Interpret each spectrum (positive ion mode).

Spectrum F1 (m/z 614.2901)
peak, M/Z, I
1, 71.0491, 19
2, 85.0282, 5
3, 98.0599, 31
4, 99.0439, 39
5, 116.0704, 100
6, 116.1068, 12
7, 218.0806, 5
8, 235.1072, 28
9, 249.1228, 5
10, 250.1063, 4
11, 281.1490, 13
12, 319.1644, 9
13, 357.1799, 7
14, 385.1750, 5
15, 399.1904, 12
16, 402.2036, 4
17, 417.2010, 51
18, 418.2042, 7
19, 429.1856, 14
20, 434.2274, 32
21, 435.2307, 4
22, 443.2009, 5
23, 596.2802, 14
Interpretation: Mass differences fit H2O to 596.2802, C6H12O6 to 434.2274. By mass alone: 116.1068 C6H14NO+, 116.0704 C5H10NO2+, 99.0439 C5H7O2+, 98.0599 C5H8NO+, 71.0491 C4H7O+. Ranked ion formulas (unconfirmed): C28H44N3O12+ (93% of fragment height). The first would be C28H43N3O12 as [M+H]+. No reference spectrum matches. RT = 3.3 min

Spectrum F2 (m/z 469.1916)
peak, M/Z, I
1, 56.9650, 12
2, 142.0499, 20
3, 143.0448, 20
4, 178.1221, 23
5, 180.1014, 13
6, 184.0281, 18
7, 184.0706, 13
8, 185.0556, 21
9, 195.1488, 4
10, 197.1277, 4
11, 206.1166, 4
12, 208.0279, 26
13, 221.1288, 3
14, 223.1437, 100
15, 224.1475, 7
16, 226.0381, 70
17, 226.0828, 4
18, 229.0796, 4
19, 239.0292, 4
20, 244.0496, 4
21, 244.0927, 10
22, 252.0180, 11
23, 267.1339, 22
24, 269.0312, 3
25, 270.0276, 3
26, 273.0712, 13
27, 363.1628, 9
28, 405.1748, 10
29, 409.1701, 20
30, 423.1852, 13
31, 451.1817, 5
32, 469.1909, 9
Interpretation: Mass differences fit C2H4O2 to 409.1701. Likely formula C20H28N4O9 ([M+H]+, ion C20H29N4O9+). RT = 1.4 min

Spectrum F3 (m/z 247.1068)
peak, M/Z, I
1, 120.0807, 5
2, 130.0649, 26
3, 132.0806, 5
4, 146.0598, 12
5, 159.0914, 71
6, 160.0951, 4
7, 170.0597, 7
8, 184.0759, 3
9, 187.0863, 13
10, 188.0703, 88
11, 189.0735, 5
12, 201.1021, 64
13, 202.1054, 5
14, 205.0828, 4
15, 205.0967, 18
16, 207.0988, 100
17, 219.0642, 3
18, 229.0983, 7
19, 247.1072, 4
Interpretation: Mass differences fit C2H2O to 205.0967, CH2O2 to 201.1021, C2H4O2 to 187.0863. Peaks explained: 201.1021 C12H13N2O+, 188.0703 C11H10NO2+, 159.0914 C10H11N2+, 130.0649 C9H8N+. Likely N-Acetyltryptophan, CC(=O)NC(Cc1c[nH]c2ccccc12)C(=O)O (C13H14N2O3, [M+H]+). Likely class: Carboxylic acids and derivatives. RT = 3.2 min.
Chance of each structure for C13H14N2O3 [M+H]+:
  N-Acetyltryptophan, CC(=O)NC(Cc1c[nH]c2ccccc12)C(=O)O 0.86
  none of these 0.14

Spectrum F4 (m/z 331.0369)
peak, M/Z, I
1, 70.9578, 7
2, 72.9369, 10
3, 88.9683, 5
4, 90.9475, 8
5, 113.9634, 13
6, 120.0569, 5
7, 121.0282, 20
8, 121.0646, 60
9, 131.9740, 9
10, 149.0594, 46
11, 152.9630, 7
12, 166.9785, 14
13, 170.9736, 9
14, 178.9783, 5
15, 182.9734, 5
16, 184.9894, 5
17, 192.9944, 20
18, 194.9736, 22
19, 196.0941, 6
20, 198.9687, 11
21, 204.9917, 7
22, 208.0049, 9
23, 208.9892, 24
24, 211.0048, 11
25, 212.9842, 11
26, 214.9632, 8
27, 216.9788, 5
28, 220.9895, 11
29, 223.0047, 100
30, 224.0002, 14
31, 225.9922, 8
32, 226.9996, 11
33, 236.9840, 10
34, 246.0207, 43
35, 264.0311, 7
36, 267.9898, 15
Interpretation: Likely metal adduct ion. RT = 1.4 min

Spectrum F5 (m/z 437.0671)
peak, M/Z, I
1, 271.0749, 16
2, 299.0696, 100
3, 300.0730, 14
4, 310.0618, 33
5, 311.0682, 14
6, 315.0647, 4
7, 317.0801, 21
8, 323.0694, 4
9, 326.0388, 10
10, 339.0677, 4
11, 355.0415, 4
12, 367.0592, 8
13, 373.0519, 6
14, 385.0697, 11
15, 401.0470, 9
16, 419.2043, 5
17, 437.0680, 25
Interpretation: Ranked ion formulas (unconfirmed): C15H21N2O9S2+ (90% of fragment height). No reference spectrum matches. RT = 3.3 min

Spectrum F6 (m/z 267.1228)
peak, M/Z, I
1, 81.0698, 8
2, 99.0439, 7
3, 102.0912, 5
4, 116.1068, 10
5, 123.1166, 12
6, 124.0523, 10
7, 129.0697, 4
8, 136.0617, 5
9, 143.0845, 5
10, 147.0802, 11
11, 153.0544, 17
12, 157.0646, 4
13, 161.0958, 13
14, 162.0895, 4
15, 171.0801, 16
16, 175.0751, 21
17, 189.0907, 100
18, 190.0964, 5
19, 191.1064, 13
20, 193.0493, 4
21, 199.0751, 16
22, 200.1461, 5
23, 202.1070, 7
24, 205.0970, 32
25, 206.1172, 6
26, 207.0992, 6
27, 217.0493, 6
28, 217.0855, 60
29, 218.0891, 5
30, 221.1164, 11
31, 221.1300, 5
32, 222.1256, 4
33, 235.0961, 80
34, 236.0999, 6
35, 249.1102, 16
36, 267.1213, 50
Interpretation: Mass differences fit CH4O to 235.0961, CH2O2 to 221.1164. Fragments: 235.0961 C13H15O4+, 217.0855 C13H13O3+, 189.0907 C12H13O2+. Likely formula C14H18O5 ([M+H]+, ion C14H19O5+). RT = 3.1 min

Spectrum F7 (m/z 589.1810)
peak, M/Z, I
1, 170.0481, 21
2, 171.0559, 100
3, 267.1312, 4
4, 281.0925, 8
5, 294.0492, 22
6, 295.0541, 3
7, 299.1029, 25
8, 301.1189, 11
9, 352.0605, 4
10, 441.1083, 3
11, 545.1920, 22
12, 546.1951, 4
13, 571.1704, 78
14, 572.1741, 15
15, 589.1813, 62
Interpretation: Mass differences fit H2O to 571.1704, CO2 to 545.1920. Tentative composition C26H34N2NaO10S+. This ion alone may not settle the call. RT = 4.1 min

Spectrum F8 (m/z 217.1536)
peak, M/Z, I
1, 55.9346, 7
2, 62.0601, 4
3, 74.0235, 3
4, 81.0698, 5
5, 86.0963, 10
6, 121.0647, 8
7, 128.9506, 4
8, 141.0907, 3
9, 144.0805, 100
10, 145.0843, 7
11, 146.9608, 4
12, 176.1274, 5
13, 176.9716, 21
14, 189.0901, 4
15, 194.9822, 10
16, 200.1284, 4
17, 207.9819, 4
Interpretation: By mass alone: 86.0963 C5H12N+, 81.0698 C6H9+. Ranked ion formulas (unconfirmed): C10H21N2O3+ (40% of fragment height). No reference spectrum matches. RT = 1.6 min

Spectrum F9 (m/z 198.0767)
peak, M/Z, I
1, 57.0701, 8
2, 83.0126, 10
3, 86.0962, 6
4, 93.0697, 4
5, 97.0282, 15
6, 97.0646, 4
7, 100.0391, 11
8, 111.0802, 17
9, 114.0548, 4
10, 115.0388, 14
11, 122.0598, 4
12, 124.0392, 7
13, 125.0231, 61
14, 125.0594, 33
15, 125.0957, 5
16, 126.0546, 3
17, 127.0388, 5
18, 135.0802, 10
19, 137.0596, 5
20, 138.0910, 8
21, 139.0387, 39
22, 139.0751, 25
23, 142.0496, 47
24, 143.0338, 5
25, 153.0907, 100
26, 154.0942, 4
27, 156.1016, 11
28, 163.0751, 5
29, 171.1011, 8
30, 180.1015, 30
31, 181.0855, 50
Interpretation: By mass alone: 142.0496 C6H8NO3+, 139.0387 C7H7O3+, 125.0594 C7H9O2+, 125.0231 C6H5O3+, 111.0802 C7H11O+. Formula: undetermined. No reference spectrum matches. RT = 1.5 min

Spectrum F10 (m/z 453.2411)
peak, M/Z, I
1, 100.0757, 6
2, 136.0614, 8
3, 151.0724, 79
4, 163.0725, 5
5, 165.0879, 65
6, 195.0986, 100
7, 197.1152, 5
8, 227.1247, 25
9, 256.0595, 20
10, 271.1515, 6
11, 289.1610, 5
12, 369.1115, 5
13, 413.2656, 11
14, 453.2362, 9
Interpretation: By mass alone: 136.0614 C5H6N5+, 100.0757 C5H10NO+. Formula: undetermined. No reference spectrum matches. RT = 2.8 min

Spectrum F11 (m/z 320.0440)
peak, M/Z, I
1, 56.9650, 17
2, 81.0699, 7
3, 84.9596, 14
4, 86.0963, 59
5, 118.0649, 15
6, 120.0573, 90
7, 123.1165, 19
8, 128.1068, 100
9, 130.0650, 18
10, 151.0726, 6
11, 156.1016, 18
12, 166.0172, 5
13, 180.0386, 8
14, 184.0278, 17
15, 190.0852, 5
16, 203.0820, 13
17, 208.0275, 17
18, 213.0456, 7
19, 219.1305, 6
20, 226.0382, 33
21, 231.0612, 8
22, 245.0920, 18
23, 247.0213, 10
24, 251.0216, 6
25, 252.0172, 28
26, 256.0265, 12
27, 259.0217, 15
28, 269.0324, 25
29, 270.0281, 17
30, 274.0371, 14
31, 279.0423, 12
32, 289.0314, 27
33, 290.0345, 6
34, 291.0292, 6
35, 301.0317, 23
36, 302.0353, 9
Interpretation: Likely metal adduct ion. RT = 1.4 min

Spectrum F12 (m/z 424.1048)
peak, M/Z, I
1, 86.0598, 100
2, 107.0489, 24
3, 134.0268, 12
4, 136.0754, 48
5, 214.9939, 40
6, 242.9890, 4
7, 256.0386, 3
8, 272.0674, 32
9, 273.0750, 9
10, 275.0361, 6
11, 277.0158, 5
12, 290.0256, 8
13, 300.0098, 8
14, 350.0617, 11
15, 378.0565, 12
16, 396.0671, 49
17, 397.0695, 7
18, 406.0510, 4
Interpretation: By mass alone: 136.0754 C8H10NO+, 107.0489 C7H7O+, 86.0598 C4H8NO+. Commonly read as 136.0754 (tyrosine immonium), though other structures fit. Formula: undetermined. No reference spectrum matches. RT = 3.7 min

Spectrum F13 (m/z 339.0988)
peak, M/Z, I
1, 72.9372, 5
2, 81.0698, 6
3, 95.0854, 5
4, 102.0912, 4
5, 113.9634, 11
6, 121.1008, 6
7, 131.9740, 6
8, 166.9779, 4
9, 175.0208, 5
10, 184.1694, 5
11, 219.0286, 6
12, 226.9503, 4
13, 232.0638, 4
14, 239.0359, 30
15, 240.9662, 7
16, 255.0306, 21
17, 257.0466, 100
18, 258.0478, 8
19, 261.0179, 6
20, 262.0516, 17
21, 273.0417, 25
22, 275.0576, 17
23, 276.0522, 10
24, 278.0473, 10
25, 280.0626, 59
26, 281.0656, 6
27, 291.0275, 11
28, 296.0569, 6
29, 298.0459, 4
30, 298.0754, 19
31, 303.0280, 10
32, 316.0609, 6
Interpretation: Likely iron adduct ion: FeC14H23N2O4+. RT = 1.8 min

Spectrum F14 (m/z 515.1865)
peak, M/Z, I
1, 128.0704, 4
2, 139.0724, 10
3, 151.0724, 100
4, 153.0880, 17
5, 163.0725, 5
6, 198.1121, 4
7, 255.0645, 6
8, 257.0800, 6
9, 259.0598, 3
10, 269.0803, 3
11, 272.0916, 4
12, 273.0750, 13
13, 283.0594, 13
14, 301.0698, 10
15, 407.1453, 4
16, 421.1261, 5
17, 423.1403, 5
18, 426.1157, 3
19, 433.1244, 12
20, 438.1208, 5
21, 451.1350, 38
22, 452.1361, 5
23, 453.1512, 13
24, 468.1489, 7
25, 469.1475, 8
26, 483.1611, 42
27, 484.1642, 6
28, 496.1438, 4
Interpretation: Mass differences fit CH4O to 483.1611. Ranked ion formulas (unconfirmed): C25H32NaO10+ (87% of fragment height). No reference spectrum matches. RT = 4.1 min

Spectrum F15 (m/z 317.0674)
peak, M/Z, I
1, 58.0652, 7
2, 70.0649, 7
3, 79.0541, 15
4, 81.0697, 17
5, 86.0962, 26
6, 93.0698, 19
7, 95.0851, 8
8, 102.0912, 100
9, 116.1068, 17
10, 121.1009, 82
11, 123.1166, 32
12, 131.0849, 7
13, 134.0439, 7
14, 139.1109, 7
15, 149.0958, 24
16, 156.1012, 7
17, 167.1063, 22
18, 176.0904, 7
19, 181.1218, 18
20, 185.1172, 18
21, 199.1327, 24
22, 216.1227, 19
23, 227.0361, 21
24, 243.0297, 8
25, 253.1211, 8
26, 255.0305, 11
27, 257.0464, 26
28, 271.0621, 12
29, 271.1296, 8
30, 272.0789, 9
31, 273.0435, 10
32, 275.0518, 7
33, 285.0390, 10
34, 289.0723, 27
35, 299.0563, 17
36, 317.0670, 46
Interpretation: Mass differences fit H2O to 299.0563, CO to 289.0723, CH2O2 to 271.0621, C2H4O2 to 257.0464. By mass alone: 149.0958 C10H13O+, 123.1166 C9H15+, 121.1009 C9H13+, 102.0912 C5H12NO+, 86.0962 C5H12N+. Commonly read as 86.0962 (leucine or isoleucine immonium), though other structures fit. Formula: undetermined. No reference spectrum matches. RT = 2.7 min

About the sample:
Source: Alternaria
MS platform: Q Exactive
Study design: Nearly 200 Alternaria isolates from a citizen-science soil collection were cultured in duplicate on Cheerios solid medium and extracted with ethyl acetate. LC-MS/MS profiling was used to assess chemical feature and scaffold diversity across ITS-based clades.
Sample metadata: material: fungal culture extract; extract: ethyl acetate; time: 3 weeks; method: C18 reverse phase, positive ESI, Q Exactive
Data set: Chemical and Genetic Fungal Diversity
Keywords: LCMS, ALTERNARIA
